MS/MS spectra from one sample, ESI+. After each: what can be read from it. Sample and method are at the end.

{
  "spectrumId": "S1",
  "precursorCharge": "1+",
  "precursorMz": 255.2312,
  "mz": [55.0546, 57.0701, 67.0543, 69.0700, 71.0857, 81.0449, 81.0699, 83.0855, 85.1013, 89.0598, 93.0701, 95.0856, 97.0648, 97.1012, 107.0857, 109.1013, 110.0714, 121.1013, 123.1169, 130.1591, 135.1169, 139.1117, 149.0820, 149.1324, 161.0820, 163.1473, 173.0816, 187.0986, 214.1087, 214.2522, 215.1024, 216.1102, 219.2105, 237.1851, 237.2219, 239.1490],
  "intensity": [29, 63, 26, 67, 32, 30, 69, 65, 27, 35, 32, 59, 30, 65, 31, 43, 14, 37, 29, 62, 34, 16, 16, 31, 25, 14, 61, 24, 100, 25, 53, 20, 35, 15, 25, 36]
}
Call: Ion formula C16H31O2+; adduct and structure open. Estimated probability 1.00. It comes off at 11.5 min.
Peak assignments: 55.0546 C4H7+; 57.0701 C4H9+ loss of C12H22O2; 67.0543 C5H7+ loss of C11H24O2; 69.0700 C5H9+ loss of C11H22O2; 71.0857 C5H11+ loss of C11H20O2; 81.0699 C6H9+ loss of C10H22O2; 83.0855 C6H11+ loss of C10H20O2; 85.1013 C6H13+ loss of C10H18O2; 93.0701 C7H9+ loss of C9H22O2; 95.0856 C7H11+ loss of C9H20O2; 97.0648 C6H9O+ loss of C10H22O; 97.1012 C7H13+ loss of C9H18O2; 107.0857 C8H11+ loss of C8H20O2; 109.1013 C8H13+ loss of C8H18O2; 121.1013 C9H13+ loss of C7H18O2; 123.1169 C9H15+ loss of C7H16O2; 135.1169 C10H15+ loss of C6H16O2; 139.1117 C9H15O+ loss of C7H16O; 219.2105 C16H27+ loss of 2 H2O; 237.2219 C16H29O+ loss of H2O

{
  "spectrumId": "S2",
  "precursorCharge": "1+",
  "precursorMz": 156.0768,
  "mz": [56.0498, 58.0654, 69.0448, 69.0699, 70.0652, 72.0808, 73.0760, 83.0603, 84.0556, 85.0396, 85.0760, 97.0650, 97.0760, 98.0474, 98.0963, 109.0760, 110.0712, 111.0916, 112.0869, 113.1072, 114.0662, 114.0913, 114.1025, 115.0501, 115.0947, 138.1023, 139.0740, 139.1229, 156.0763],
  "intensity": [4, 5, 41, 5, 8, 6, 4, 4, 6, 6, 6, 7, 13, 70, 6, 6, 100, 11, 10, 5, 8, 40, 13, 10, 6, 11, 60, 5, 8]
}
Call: Likely histidine, NC(Cc1c[nH]cn1)C(=O)O (C6H9N3O2, [M+H]+). Estimated probability 0.76. It comes off at 11.5 min.
Candidates for C6H9N3O2 [M+H]+, with the chance of each: histidine, NC(Cc1c[nH]cn1)C(=O)O (0.76); not listed (0.24)
Peak assignments: 56.0498 C3H6N+ loss of C3H4N2O2; 58.0654 C3H8N+ loss of C3H2N2O2; 69.0448 C3H5N2+ loss of C3H5NO2; 69.0699 C5H9+ loss of CHN3O2; 70.0652 C4H8N+ loss of C2H2N2O2; 72.0808 C4H10N+ loss of C2N2O2; 73.0760 C3H9N2+ loss of C3HNO2; 83.0603 C4H7N2+ loss of C2H3NO2; 84.0556 C3H6N3+ loss of C3H4O2; 85.0396 C3H5N2O+ loss of C3H5NO; 85.0760 C4H9N2+ loss of C2HNO2; 97.0760 C5H9N2+ loss of CHNO2; 110.0712 C5H8N3+ histidine immonium; 112.0869 C5H10N3+ loss of CO2; 114.0662 C4H8N3O+ loss of C2H2O; 115.0501 C4H7N2O2+ loss of C2H3N; 139.0740 C6H9N3O+•; 156.0763 precursor

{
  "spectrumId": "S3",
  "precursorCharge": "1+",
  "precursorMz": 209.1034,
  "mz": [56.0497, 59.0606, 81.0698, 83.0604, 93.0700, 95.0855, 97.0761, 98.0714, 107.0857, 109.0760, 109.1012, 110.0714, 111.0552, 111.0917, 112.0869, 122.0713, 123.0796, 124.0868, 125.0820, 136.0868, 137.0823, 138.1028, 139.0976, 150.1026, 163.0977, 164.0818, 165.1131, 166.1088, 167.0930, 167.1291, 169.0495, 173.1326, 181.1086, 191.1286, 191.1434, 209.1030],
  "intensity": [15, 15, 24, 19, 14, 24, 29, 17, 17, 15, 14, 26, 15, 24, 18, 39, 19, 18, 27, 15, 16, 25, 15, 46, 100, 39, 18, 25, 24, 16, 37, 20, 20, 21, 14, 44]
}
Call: Best ion formula, uncertain: C9H13N4O2+. This scan alone may not settle the call. Estimated probability 0.76. It comes off at 11.5 min.
Peak assignments: 56.0497 C3H6N+ loss of C6H7N3O2; 59.0606 C2H7N2+ loss of C7H6N2O2; 81.0698 C6H9+ loss of C3H4N4O2; 83.0604 C4H7N2+ loss of C5H6N2O2; 93.0700 C7H9+ loss of C2H4N4O2; 95.0855 C7H11+ loss of C2H2N4O2; 97.0761 C5H9N2+ loss of C4H4N2O2; 98.0714 C4H8N3+ loss of C5H5NO2; 109.0760 C6H9N2+ loss of C3H4N2O2; 110.0714 C5H8N3+ loss of C4H5NO2; 111.0552 C5H7N2O+ loss of C4H6N2O; 111.0917 C6H11N2+ loss of C3H2N2O2; 112.0869 C5H10N3+ loss of C4H3NO2; 122.0713 C6H8N3+ loss of C3H5NO2; 124.0868 C6H10N3+ loss of C3H3NO2; 125.0820 C5H9N4+ loss of C4H4O2; 136.0868 C7H10N3+ loss of C2H3NO2; 137.0823 C6H9N4+ loss of C3H4O2; 138.1028 C7H12N3+ loss of C2HNO2; 139.0976 C6H11N4+ loss of C3H2O2; 150.1026 C8H12N3+ loss of CHNO2; 163.0977 C8H11N4+ loss of CH2O2; 164.0818 C8H10N3O+ loss of CH3NO; 165.1131 C8H13N4+ loss of CO2; 167.0930 C7H11N4O+ loss of C2H2O; 181.1086 C8H13N4O+ loss of CO; 209.1030 precursor

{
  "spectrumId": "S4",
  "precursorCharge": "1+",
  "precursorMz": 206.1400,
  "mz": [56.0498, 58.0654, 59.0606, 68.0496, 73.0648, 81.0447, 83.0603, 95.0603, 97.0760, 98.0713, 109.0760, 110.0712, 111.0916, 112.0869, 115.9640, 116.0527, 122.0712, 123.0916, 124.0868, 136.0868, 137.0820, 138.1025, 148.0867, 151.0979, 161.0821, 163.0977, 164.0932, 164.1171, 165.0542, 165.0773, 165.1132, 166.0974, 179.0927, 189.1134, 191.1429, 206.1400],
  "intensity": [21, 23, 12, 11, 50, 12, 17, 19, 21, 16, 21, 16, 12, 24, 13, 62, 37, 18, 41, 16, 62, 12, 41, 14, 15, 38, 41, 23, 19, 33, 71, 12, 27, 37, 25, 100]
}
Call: Ion formula C10H16N5+; adduct and structure open. This scan alone may not settle the call. Estimated probability 0.92. It comes off at 11.6 min.
Peak assignments: 56.0498 C3H6N+ loss of C7H10N4; 58.0654 C3H8N+ loss of C7H8N4; 59.0606 C2H7N2+ loss of C8H9N3; 68.0496 C4H6N+ loss of C6H10N4; 81.0447 C4H5N2+ loss of C6H11N3; 83.0603 C4H7N2+ loss of C6H9N3; 95.0603 C5H7N2+ loss of C5H9N3; 97.0760 C5H9N2+ loss of C5H7N3; 98.0713 C4H8N3+ loss of C6H8N2; 109.0760 C6H9N2+ loss of C4H7N3; 110.0712 C5H8N3+ loss of C5H8N2; 111.0916 C6H11N2+ loss of C4H5N3; 112.0869 C5H10N3+ loss of C5H6N2; 122.0712 C6H8N3+ loss of C4H8N2; 123.0916 C7H11N2+ loss of C3H5N3; 124.0868 C6H10N3+ loss of C4H6N2; 136.0868 C7H10N3+ loss of C3H6N2; 137.0820 C6H9N4+ loss of C4H7N; 138.1025 C7H12N3+ loss of C3H4N2; 148.0867 C8H10N3+ loss of C2H6N2; 151.0979 C7H11N4+ loss of C3H5N; 161.0821 C8H9N4+ loss of C2H7N; 163.0977 C8H11N4+ loss of C2H5N; 164.0932 C7H10N5+ loss of C3H6; 165.1132 C8H13N4+ loss of C2H3N; 189.1134 C10H13N4+ loss of NH3; 206.1400 precursor

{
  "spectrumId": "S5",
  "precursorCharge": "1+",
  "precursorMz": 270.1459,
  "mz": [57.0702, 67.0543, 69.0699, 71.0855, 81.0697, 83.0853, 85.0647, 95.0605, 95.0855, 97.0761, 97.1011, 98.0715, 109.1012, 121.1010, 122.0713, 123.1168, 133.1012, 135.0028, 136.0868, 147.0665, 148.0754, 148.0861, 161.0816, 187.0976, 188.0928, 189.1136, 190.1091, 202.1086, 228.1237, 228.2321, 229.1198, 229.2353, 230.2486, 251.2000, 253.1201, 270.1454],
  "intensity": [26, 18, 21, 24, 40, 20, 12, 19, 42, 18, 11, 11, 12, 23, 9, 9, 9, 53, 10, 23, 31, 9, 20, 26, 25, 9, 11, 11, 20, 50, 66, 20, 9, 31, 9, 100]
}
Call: Losses from the precursor: NH3 to 253.1201. Low-mass fragments fit 147.0665 C7H7N4+, 136.0868 C7H10N3+, 133.1012 C10H13+, 123.1168 C9H15+, 122.0713 C6H8N3+, 121.1010 C9H13+, 109.1012 C8H13+, 98.0715 C4H8N3+, 97.1011 C7H13+, 97.0761 C5H9N2+, 95.0855 C7H11+, 95.0605 C5H7N2+, 85.0647 C5H9O+, 83.0853 C6H11+, 81.0697 C6H9+, 71.0855 C5H11+, 69.0699 C5H9+, 67.0543 C5H7+, 57.0702 C4H9+. It comes off at 11.6 min.

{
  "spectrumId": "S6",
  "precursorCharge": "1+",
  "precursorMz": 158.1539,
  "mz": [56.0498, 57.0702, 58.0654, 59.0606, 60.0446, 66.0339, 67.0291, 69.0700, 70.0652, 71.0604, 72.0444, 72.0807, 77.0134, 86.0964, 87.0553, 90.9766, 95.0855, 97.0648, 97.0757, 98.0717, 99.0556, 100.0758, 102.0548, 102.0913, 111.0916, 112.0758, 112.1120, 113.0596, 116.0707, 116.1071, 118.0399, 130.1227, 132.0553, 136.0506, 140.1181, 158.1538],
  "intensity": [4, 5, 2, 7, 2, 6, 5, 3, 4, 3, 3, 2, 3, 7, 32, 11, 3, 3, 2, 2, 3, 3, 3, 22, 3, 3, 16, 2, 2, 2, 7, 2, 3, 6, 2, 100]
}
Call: C9H20NO+; most likely C9H19NO as [M+H]+. No structure assigned. It comes off at 11.6 min.

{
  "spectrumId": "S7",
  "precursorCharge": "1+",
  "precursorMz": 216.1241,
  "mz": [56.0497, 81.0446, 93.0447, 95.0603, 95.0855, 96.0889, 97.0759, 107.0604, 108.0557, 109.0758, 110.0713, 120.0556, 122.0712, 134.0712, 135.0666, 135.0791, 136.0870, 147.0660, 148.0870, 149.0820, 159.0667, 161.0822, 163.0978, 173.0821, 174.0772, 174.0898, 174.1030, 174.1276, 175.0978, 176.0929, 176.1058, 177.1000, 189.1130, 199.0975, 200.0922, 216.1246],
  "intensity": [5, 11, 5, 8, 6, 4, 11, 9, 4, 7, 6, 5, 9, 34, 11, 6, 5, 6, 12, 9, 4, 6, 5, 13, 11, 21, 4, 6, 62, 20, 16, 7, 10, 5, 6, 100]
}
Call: Ion formula C11H14N5+; adduct and structure open. This scan alone may not settle the call. Estimated probability 0.94. It comes off at 11.7 min.
Peak assignments: 56.0497 C3H6N+ loss of C8H8N4; 81.0446 C4H5N2+ loss of C7H9N3; 93.0447 C5H5N2+ loss of C6H9N3; 95.0603 C5H7N2+ loss of C6H7N3; 95.0855 C7H11+ loss of C4H3N5; 97.0759 C5H9N2+ loss of C6H5N3; 107.0604 C6H7N2+ loss of C5H7N3; 108.0557 C5H6N3+ loss of C6H8N2; 109.0758 C6H9N2+ loss of C5H5N3; 110.0713 C5H8N3+ loss of C6H6N2; 120.0556 C6H6N3+ loss of C5H8N2; 122.0712 C6H8N3+ loss of C5H6N2; 134.0712 C7H8N3+ loss of C4H6N2; 135.0666 C6H7N4+ loss of C5H7N; 136.0870 C7H10N3+ loss of C4H4N2; 147.0660 C7H7N4+ loss of C4H7N; 148.0870 C8H10N3+ loss of C3H4N2; 149.0820 C7H9N4+ loss of C4H5N; 159.0667 C8H7N4+ loss of C3H7N; 161.0822 C8H9N4+ loss of C3H5N; 163.0978 C8H11N4+ loss of C3H3N; 173.0821 C9H9N4+ loss of C2H5N; 174.0772 C8H8N5+ loss of C3H6; 174.0898 C9H10N4+•; 174.1030 C10H12N3+ loss of CH2N2; 175.0978 C9H11N4+ loss of C2H3N; 176.0929 C8H10N5+ loss of C3H4; 176.1058 C9H12N4+•; 189.1130 C10H13N4+ loss of HCN; 199.0975 C11H11N4+ loss of NH3; 200.0922 C10H10N5+ loss of CH4; 216.1246 precursor

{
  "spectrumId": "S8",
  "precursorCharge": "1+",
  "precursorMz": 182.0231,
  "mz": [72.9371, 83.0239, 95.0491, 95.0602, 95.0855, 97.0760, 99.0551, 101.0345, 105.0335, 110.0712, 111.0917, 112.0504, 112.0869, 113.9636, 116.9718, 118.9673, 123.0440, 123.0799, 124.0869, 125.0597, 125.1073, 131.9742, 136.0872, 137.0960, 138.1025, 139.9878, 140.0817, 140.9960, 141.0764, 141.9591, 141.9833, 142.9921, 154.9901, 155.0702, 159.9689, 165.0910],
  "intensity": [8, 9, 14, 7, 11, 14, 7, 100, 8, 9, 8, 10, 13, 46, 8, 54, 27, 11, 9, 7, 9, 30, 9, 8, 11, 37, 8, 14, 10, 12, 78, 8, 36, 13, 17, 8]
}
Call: Low-mass fragments fit 101.0345 C3H5N2O2+. It comes off at 11.7 min.

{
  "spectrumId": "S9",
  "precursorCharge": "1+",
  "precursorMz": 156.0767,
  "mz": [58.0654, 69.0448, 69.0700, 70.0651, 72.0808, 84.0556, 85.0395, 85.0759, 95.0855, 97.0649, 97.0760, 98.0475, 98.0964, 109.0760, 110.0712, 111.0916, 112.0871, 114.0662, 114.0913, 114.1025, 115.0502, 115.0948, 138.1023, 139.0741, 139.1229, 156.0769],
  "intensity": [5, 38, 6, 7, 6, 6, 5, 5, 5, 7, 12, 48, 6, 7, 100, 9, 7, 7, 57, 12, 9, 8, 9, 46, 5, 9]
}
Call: Tentatively histidine, NC(Cc1c[nH]cn1)C(=O)O (C6H9N3O2, [M+H]+). Estimated probability 0.56. It comes off at 11.7 min.
Candidates for C6H9N3O2 [M+H]+, with the chance of each: histidine, NC(Cc1c[nH]cn1)C(=O)O (0.56); not listed (0.44)
Peak assignments: 58.0654 C3H8N+ loss of C3H2N2O2; 69.0448 C3H5N2+ loss of C3H5NO2; 69.0700 C5H9+ loss of CHN3O2; 70.0651 C4H8N+ loss of C2H2N2O2; 72.0808 C4H10N+ loss of C2N2O2; 84.0556 C3H6N3+ loss of C3H4O2; 85.0395 C3H5N2O+ loss of C3H5NO; 85.0759 C4H9N2+ loss of C2HNO2; 97.0760 C5H9N2+ loss of CHNO2; 110.0712 C5H8N3+ loss of CH2O2; 112.0871 C5H10N3+ loss of CO2; 114.0662 C4H8N3O+ loss of C2H2O; 115.0502 C4H7N2O2+ loss of C2H3N; 139.0741 C6H9N3O+•; 156.0769 precursor

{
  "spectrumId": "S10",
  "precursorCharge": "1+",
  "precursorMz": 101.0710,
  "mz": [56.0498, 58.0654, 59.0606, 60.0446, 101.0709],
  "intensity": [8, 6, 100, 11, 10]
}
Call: C4H9N2O+; most likely C4H8N2O as [M+H]+. No structure assigned. Estimated probability 0.80. It comes off at 11.7 min.
Peak assignments: 56.0498 C3H6N+ loss of CH3NO; 58.0654 C3H8N+ loss of HNCO; 59.0606 C2H7N2+ loss of C2H2O; 60.0446 C2H6NO+ loss of C2H3N; 101.0709 precursor

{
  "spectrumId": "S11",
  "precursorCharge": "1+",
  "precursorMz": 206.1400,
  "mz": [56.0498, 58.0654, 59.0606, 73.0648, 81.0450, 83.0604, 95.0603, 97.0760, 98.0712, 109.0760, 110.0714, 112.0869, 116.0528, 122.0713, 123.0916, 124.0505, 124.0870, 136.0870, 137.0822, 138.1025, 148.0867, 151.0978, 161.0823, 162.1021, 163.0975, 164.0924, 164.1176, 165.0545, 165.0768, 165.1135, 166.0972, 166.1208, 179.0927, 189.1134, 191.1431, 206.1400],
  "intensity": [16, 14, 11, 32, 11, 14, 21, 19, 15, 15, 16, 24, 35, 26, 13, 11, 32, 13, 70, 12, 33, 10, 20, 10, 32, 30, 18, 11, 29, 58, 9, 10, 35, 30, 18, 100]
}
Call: Best ion formula, uncertain: C10H16N5+. This scan alone may not settle the call. Estimated probability 0.86. It comes off at 11.8 min.
Peak assignments: 56.0498 C3H6N+ loss of C7H10N4; 58.0654 C3H8N+ loss of C7H8N4; 59.0606 C2H7N2+ loss of C8H9N3; 81.0450 C4H5N2+ loss of C6H11N3; 83.0604 C4H7N2+ loss of C6H9N3; 95.0603 C5H7N2+ loss of C5H9N3; 97.0760 C5H9N2+ loss of C5H7N3; 98.0712 C4H8N3+ loss of C6H8N2; 109.0760 C6H9N2+ loss of C4H7N3; 110.0714 C5H8N3+ loss of C5H8N2; 112.0869 C5H10N3+ loss of C5H6N2; 122.0713 C6H8N3+ loss of C4H8N2; 123.0916 C7H11N2+ loss of C3H5N3; 124.0870 C6H10N3+ loss of C4H6N2; 136.0870 C7H10N3+ loss of C3H6N2; 137.0822 C6H9N4+ loss of C4H7N; 138.1025 C7H12N3+ loss of C3H4N2; 148.0867 C8H10N3+ loss of C2H6N2; 151.0978 C7H11N4+ loss of C3H5N; 161.0823 C8H9N4+ loss of C2H7N; 162.1021 C9H12N3+ loss of CH4N2; 163.0975 C8H11N4+ loss of C2H5N; 164.0924 C7H10N5+ loss of C3H6; 164.1176 C9H14N3+ loss of CH2N2; 165.1135 C8H13N4+ loss of C2H3N; 166.1208 C8H14N4+•; 189.1134 C10H13N4+ loss of NH3; 206.1400 precursor

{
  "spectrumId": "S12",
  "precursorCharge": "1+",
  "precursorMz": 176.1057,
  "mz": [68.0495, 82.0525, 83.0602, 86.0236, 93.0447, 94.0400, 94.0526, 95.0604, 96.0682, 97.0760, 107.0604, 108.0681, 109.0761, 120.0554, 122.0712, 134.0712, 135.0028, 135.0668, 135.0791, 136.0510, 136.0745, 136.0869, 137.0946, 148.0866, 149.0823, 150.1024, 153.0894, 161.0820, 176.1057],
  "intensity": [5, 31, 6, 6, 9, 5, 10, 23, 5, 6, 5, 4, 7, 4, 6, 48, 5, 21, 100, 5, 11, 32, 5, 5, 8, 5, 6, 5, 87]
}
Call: Low-mass fragments fit 161.0820 C8H9N4+, 149.0823 C7H9N4+, 148.0866 C8H10N3+, 136.0869 C7H10N3+, 135.0668 C6H7N4+, 134.0712 C7H8N3+, 122.0712 C6H8N3+, 109.0761 C6H9N2+, 68.0495 C4H6N+. It comes off at 11.8 min.

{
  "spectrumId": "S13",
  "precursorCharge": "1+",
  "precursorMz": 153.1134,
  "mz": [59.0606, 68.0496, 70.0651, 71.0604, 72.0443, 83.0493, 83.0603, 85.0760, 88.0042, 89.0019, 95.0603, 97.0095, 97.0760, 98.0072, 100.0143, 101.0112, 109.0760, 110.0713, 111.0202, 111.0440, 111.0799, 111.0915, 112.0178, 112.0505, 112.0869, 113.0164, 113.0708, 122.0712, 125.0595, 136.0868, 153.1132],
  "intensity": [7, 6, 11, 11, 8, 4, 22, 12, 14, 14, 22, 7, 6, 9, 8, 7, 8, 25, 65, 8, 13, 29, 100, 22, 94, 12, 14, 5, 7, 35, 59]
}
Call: Ion formula C7H13N4+; adduct and structure open. Estimated probability 0.97. It comes off at 11.8 min.
Peak assignments: 59.0606 C2H7N2+ loss of C5H6N2; 68.0496 C4H6N+ loss of C3H7N3; 70.0651 C4H8N+ loss of C3H5N3; 71.0604 C3H7N2+ loss of C4H6N2; 83.0603 C4H7N2+ loss of C3H6N2; 85.0760 C4H9N2+ loss of C3H4N2; 95.0603 C5H7N2+ loss of C2H6N2; 97.0760 C5H9N2+ loss of C2H4N2; 109.0760 C6H9N2+ loss of CH4N2; 110.0713 C5H8N3+ loss of C2H5N; 111.0915 C6H11N2+ loss of CH2N2; 112.0869 C5H10N3+ loss of C2H3N; 122.0712 C6H8N3+ loss of CH5N; 136.0868 C7H10N3+ loss of NH3; 153.1132 precursor

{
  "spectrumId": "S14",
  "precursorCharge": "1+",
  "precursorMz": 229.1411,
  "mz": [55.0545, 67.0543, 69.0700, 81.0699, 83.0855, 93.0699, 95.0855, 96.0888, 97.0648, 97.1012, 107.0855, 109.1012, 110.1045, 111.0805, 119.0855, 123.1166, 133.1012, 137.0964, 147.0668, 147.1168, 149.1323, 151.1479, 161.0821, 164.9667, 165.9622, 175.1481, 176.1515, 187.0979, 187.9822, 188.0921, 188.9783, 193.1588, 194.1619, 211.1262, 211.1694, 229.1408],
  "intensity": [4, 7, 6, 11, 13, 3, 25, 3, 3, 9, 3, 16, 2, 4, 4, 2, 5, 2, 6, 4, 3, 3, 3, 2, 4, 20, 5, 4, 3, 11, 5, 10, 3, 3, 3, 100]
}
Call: Unassigned. It comes off at 11.8 min.

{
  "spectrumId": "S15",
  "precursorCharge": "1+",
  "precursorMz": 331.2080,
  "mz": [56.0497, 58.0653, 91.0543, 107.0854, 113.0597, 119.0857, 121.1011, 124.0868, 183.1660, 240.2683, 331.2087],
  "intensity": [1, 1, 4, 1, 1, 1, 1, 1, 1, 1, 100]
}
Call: Low-mass fragments fit 124.0868 C6H10N3+, 121.1011 C9H13+, 119.0857 C9H11+, 113.0597 C6H9O2+, 107.0854 C8H11+, 91.0543 C7H7+, 58.0653 C3H8N+, 56.0497 C3H6N+. Possible markers: 91.0543 (benzyl or tropylium). It comes off at 11.8 min.

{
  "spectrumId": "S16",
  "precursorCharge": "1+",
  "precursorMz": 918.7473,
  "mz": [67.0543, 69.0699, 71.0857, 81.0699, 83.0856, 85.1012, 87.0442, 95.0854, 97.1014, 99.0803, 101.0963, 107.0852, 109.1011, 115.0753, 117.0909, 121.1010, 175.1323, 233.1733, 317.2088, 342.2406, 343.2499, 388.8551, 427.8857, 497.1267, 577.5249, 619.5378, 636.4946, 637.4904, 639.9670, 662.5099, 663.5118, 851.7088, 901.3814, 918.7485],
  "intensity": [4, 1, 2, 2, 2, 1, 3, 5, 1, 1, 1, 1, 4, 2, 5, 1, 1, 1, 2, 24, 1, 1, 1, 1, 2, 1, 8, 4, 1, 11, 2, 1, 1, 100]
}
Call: Low-mass fragments fit 117.0909 C6H13O2+, 115.0753 C6H11O2+, 109.1011 C8H13+, 101.0963 C6H13O+, 99.0803 C6H11O+, 97.1014 C7H13+, 95.0854 C7H11+, 87.0442 C4H7O2+, 83.0856 C6H11+, 81.0699 C6H9+, 71.0857 C5H11+, 69.0699 C5H9+, 67.0543 C5H7+. It comes off at 11.8 min.

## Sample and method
Mass spectrometer: Q Exactive
Method: C18 positive ESI Q Exactive Plus
Run type: pooled QC
Project: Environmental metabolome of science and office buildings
Keywords: built environment
